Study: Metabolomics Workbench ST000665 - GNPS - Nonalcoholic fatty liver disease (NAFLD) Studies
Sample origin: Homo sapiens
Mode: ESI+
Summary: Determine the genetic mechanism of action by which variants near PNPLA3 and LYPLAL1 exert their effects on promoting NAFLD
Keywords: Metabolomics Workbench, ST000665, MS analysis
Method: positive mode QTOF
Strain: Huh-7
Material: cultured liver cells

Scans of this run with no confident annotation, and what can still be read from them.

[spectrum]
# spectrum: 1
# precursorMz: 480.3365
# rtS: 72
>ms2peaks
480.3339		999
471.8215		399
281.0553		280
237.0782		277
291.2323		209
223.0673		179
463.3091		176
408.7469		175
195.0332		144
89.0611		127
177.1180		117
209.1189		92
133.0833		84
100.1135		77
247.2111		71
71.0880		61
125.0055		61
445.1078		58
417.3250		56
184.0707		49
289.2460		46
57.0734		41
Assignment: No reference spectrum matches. Formula: undetermined. Mass differences fit NH3 to 463.3091.

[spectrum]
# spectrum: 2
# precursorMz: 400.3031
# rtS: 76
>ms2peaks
383.2786		999 [C22H39O5+]
271.1530		913 [C14H23O5+]
400.3080		702 [C22H42NO5+ (precursor)]
300.1650		321
165.0898		197
199.0728		185
121.0633		162
88.0764		155
364.2711		139
277.2180		111
200.0787		111
299.1619		98
57.0723		96
89.0618		95
300.9928		76
91.0562		75
257.9714		65
133.0852		58
236.2421		53
177.1222		51
339.9798		50
382.3248		50
Assignment: Tentatively Triton X-45(n=4), CC(C)(C)CC(C)(C)c1ccc(OCCOCCOCCOCCO)cc1 (C22H38O5, [M+NH4]+). Confidence 0.59.
Possible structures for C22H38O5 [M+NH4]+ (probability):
  0.59 Triton X-45(n=4), CC(C)(C)CC(C)(C)c1ccc(OCCOCCOCCOCCO)cc1
  0.41 other

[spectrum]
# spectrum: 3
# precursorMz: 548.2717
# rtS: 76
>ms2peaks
548.2752		999 [C27H44NNaO7P+ (precursor)]
505.2316		407 [C25H39NaO7P+]
407.2527		148
385.2762		98 [C25H37O3+]
164.0070		46
120.9673		41
503.2819		19
184.0725		18
539.3615		18
487.2296		17
363.2881		14
131.0885		13
362.2887		9
Assignment: A weak lead: LPE 22:6, C27H44NO7P, [M+Na]+. Confidence 0.66.

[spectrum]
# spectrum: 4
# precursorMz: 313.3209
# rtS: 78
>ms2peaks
313.3218		999 [C19H41N2O+ (precursor)]
172.1698		184 [C10H22NO+]
142.1591		117 [C9H20N+]
149.0234		21
91.0557		20
60.0458		18
71.0870		9
57.0724		9
193.1012		8
184.1688		8 [C11H22NO+]
201.1952		5
Assignment: Likely formula C19H40N2O ([M+H]+, ion C19H41N2O+). Confidence 0.87.

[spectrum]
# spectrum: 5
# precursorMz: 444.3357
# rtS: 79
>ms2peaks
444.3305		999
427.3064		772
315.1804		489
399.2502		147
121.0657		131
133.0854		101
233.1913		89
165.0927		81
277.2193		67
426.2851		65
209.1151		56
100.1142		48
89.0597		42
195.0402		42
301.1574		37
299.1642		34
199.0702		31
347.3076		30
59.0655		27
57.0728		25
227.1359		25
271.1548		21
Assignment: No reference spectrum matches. Formula: undetermined. Fragments with one fitting formula: 121.0657 C8H9O+, 89.0597 C4H9O2+.

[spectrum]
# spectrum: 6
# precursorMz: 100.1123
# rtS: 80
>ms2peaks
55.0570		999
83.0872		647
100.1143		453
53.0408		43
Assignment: Composition C6H14N+; not identified further.

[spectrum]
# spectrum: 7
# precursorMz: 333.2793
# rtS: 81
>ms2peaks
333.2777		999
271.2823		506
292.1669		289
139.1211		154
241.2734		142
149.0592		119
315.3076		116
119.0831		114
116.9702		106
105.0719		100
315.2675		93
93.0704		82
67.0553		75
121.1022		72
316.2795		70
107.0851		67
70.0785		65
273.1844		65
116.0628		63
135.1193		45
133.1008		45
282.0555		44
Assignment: Best ion formula, uncertain: C22H37O2+.

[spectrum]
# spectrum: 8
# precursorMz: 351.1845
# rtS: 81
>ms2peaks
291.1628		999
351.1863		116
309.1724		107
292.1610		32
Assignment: Reads as metal adduct ion. Confidence 0.52.

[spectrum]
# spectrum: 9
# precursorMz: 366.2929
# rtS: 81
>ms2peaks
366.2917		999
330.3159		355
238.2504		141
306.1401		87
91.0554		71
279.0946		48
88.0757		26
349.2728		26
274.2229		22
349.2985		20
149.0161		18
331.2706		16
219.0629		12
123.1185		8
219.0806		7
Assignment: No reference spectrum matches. Formula: undetermined. Mass differences fit HCl to 330.3159. Fragments with one fitting formula: 91.0554 C7H7+, 88.0757 C4H10NO+.

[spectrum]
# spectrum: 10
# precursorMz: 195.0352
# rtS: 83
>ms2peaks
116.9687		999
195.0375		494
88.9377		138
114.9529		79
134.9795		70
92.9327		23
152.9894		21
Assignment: Reads as inorganic or metal-containing ion. Confidence 0.80.

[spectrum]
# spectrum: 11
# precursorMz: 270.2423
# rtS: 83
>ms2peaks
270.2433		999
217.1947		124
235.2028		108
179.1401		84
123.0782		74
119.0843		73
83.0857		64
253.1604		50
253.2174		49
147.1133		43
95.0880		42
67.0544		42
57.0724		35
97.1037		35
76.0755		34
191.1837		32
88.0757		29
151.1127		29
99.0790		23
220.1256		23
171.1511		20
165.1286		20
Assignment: Composition C16H32NO2+; not identified further.

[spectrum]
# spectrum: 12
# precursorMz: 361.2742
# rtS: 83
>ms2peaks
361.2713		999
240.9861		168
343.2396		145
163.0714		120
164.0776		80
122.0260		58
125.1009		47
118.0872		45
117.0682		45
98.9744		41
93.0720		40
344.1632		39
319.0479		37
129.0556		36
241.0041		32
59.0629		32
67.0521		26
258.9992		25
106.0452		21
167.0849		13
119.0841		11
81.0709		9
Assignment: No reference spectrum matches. Formula: undetermined. Fragments with one fitting formula: 129.0556 C6H9O3+, 118.0872 C5H12NO2+, 81.0709 C6H9+.

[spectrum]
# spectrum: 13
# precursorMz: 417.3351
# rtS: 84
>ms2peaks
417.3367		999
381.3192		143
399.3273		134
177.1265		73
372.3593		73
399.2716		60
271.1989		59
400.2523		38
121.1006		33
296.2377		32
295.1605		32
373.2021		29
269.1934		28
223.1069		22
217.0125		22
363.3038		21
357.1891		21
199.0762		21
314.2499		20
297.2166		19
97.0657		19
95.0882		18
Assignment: Composition C27H45O3+; not identified further.

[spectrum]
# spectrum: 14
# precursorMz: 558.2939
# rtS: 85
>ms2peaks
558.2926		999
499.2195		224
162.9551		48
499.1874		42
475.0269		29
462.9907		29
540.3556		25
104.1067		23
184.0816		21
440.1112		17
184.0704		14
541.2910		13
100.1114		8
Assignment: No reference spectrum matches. Formula: undetermined. Mass differences fit C3H9N to 499.2195. Fragments with one fitting formula: 104.1067 C5H14NO+.

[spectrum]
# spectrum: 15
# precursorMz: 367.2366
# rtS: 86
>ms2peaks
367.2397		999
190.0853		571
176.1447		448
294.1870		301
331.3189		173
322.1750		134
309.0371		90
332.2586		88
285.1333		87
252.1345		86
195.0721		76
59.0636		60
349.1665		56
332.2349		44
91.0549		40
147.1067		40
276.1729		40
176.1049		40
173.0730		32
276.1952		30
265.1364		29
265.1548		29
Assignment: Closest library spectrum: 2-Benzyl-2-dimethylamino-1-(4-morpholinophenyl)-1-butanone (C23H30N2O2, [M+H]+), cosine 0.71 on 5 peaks; too weak to name it. Tentative formulas, best first: C23H31N2O2+ 0.10. Fragments with one fitting formula: 91.0549 C7H7+.

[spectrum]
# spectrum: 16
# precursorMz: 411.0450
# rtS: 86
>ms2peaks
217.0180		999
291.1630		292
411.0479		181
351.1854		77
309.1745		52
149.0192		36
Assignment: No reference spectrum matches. Tentative formulas, best first: C12H16N2O12P+ 0.11.

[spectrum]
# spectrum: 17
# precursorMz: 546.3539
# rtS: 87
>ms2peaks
546.3559		999 [C28H53NO7P+ (precursor)]
184.0733		597 [C5H15NO4P+]
529.3712		174
528.3467		41 [C28H51NO6P+]
291.2321		33 [C19H31O2+]
403.2343		32
124.9999		25 [C2H6O4P+]
133.0846		18
247.2058		15
86.0971		15
Assignment: Likely formula C28H52NO7P ([M+H]+, ion C28H53NO7P+). Confidence 0.77.

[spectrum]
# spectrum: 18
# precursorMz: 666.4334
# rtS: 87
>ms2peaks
666.4312		999 [C33H65NO10P+ (precursor)]
184.0734		278 [C5H15NO4P+]
288.2890		177 [C17H38NO2+]
606.3264		28
568.3391		24 [C30H51NO7P+]
606.2631		20
546.2591		10
608.3455		8
546.2354		8
509.2750		7
608.3090		7
373.2314		6
288.3141		6
586.4947		6
552.3488		6
Assignment: Probably PS 27:0, C33H64NO10P, as [M+H]+. Confidence 0.71.

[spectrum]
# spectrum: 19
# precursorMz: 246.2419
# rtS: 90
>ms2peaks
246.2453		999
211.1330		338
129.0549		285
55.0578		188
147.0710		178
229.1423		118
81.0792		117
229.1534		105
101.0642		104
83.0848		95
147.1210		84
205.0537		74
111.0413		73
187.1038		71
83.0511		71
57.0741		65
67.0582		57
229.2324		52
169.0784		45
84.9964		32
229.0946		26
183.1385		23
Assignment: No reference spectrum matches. Formula: undetermined.

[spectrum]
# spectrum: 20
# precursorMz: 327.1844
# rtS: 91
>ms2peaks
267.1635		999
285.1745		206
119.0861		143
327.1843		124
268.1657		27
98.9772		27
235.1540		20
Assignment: Reads as metal adduct ion. Confidence 0.59.

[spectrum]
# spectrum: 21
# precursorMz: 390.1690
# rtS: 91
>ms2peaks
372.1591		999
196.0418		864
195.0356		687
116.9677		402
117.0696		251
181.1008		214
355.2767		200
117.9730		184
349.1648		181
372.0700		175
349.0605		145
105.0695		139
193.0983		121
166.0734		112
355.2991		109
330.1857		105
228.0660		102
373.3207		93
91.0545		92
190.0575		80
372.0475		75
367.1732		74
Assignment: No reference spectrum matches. Tentative formulas, best first: C16H28N3O6S+ 0.23. Mass differences fit H2O to 372.1591. Fragments with one fitting formula: 117.0696 C9H9+, 105.0695 C8H9+, 91.0545 C7H7+.

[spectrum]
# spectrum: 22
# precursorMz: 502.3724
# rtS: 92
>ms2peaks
502.3728		999 [C27H52NO7+ (precursor)]
485.3455		759 [C27H49O7+]
361.2734		344
359.2068		230 [C18H31O7+]
291.2324		117
484.2836		89
133.0860		70
247.2051		59 [C17H27O+]
165.0904		52 [C10H13O2+]
121.0656		37 [C8H9O+]
89.0599		37
177.1135		29
209.1176		27
443.2754		19
271.1570		16
335.2585		15
330.2777		15
Assignment: Likely formula C27H48O7 ([M+NH4]+, ion C27H52NO7+). Confidence 0.88.
Possible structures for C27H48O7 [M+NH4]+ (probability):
  0.13 CCCCCCC(C)(C)c1ccc(OCCOCCOCCOCCOCCOCCO)cc1
  0.12 CCCCCCCCCc1ccc(OCCOCCOCCOCCOCCOCCO)cc1
  0.75 other
